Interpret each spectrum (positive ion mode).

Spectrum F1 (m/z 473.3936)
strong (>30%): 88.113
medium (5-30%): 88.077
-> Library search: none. Candidate ion formulas, none certain: C26H53N2O5+, score 0.46. Small ions: 88.113 C5H14N+. RT 184 s.

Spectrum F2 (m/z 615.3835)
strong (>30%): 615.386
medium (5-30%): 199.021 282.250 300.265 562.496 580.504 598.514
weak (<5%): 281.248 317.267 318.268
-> Composition C34H56NaO8+; not identified further. This ion alone may not settle the call. RT 185 s.

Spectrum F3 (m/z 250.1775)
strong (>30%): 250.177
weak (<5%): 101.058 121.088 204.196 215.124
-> Composition C13H25NNaO2+; not identified further. This ion alone may not settle the call. RT 186 s.

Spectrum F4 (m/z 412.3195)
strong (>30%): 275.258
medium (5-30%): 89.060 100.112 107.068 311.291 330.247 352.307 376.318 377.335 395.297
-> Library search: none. Candidate ion formulas, none certain: C27H42NO2+, score 0.71; C22H42N3O4+, score 0.19. If C27H42NO2+: fragment formulas: 395.297 C27H39O2+, 100.112 C6H14N+. RT 187 s.

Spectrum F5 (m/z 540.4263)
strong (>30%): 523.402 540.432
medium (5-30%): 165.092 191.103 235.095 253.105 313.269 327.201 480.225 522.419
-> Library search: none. No formula scored well. RT 197 s.

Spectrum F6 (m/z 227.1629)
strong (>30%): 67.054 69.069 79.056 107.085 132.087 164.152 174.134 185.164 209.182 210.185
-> Tentative composition C13H23O3+. The call may need more than this one scan. RT 201 s.

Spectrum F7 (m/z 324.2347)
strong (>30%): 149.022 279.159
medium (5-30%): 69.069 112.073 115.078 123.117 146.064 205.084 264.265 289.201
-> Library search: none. No formula scored well. Small ions: 123.117 C9H15+, 69.069 C5H9+. RT 214 s.

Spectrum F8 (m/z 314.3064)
strong (>30%): 296.294 [C19H38NO+ (H2O lost)] 314.304 [precursor]
medium (5-30%): 86.060 [C4H8NO+] 91.055 [C7H7+] 92.058 149.022 150.025 206.089
-> C19H40NO2+; most likely C19H39NO2 as [M+H]+. No structure assigned. A better scan would help confirm this. Confidence 0.88. RT 222 s.
Ranked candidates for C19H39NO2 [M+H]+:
  3-hydroxytetradecanoyl amylamine, CCCCCCCCCCCC(O)CC(=O)NCCCCC: 7%
  Heptadecanoyl Ethanolamide, CCCCCCCCCCCCCCCCC(=O)NCCO: 3%
  not listed: 90%

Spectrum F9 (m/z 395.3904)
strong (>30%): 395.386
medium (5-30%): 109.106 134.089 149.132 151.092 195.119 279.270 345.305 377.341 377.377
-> Composition C26H51O2+; not identified further. A better scan would help confirm this. RT 224 s.

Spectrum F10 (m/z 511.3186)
strong (>30%): 455.253 [C26H40KO4+ (C4H8 lost)] 511.317 [precursor]
medium (5-30%): 227.047 283.108 [C16H20KO2+] 313.119 [C17H22KO3+] 315.135 [C17H24KO3+]
weak (<5%): 175.013 184.073 399.189 [C22H32KO4+]
-> Tentative composition C30H48KO4+. This ion alone may not settle the call. Confidence 0.80. RT 230 s.

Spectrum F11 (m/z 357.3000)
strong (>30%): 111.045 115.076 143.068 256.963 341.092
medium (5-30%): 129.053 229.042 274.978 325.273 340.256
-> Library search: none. No formula scored well. Precursor loses CH4O to 325.273. Small ions: 111.045 C6H7O2+. RT 250 s.

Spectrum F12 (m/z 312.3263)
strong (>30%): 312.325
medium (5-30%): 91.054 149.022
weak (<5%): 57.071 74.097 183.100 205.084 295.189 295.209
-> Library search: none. No formula scored well. Small ions: 91.054 C7H7+, 74.097 C4H12N+. Often a marker: 91.054 (benzyl or tropylium); isomers are possible. RT 259 s.

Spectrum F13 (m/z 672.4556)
strong (>30%): 672.451 [precursor]
medium (5-30%): 184.073 489.393 559.067 613.383 [C31H59NaO8P+ (C3H9N lost)] 670.305
weak (<5%): 88.110 146.983 [C4H4O4P+] 467.399 467.413
-> Tentative composition C34H68NNaO8P+. Class: Glycerophospholipids. Confidence 0.78. RT 276 s.

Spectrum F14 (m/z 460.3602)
strong (>30%): 159.064 [C7H11O4+] 383.315 [C23H43O4+ (C2H7NO2 lost)] 460.360 [precursor]
medium (5-30%): 267.265
weak (<5%): 250.255 291.115 425.324 [C25H45O5+ (H2O + NH3 lost)]
-> Tentative composition C25H50NO6+. RT 285 s.

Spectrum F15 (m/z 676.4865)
strong (>30%): 184.072 [C5H15NO4P+] 676.489 [precursor]
medium (5-30%): 511.189
weak (<5%): 185.076 455.133 623.310 659.324
-> C36H71NO8P+; most likely C36H70NO8P as [M+H]+. No structure assigned. Confidence 0.72. RT 286 s.

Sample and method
Organism or sample type: Homo sapiens
Study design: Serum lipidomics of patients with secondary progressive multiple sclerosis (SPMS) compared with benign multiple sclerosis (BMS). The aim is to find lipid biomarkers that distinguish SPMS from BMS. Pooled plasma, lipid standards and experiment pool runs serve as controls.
Preparation in this study: Serum lipid extraction.
Method: LC-QTOF positive mode
Material: serum
Clinical group: benign multiple sclerosis
Title: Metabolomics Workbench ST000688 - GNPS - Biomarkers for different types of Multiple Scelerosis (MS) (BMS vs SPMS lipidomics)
